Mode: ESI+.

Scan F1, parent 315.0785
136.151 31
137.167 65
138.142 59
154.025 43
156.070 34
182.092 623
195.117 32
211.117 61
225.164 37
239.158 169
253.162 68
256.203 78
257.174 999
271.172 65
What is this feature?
Best ion formula, uncertain: C10H16N2NaO8+. A better scan would help confirm this. Some main peaks are unassigned, so the spectrum may be mixed. Retention 2.6 min.

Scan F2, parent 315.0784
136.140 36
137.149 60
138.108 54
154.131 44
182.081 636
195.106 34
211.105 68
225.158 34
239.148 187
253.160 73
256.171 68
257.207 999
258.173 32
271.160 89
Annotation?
Best ion formula, uncertain: C10H16N2NaO8+. A better scan would help confirm this. Some main peaks are unassigned, so the spectrum may be mixed. Retention 2.7 min.

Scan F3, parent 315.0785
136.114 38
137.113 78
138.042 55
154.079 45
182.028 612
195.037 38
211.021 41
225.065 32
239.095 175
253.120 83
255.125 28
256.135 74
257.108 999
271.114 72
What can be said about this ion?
Best ion formula, uncertain: C10H16N2NaO8+. A better scan would help confirm this. Some main peaks are unassigned, so the spectrum may be mixed. Retention 2.7 min.

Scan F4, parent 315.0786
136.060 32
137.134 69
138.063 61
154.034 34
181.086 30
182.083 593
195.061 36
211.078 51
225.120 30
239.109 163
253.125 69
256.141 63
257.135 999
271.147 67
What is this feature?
Best ion formula, uncertain: C10H16N2NaO8+. A better scan would help confirm this. Some main peaks are unassigned, so the spectrum may be mixed. Retention 2.7 min.

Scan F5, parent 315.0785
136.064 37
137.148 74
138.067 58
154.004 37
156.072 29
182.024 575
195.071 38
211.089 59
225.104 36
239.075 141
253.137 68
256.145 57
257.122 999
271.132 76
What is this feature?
Ion formula C10H16N2NaO8+; adduct and structure open. A better scan would help confirm this. Some main peaks are unassigned, so the spectrum may be mixed. Retention 2.7 min.

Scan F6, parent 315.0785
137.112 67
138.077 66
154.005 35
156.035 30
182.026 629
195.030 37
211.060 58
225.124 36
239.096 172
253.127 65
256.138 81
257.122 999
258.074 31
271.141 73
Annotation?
Best ion formula, uncertain: C10H16N2NaO8+. A better scan would help confirm this. Some main peaks are unassigned, so the spectrum may be mixed. Retention 2.7 min.

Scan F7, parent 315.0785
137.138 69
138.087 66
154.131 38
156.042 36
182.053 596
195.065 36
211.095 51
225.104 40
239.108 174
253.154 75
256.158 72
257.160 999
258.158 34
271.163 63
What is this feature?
Best ion formula, uncertain: C10H16N2NaO8+. A better scan would help confirm this. Some main peaks are unassigned, so the spectrum may be mixed. Retention 2.7 min.

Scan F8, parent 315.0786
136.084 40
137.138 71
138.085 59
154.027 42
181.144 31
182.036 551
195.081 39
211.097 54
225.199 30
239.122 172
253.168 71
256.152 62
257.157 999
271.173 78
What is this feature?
Best ion formula, uncertain: C10H16N2NaO8+. A better scan would help confirm this. Some main peaks are unassigned, so the spectrum may be mixed. Retention 2.7 min.

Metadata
Organism or sample type: Homo sapiens
Instrument: LTQ Orbitrap Velos (Thermo Scientific)
Material: maternal plasma
Dataset: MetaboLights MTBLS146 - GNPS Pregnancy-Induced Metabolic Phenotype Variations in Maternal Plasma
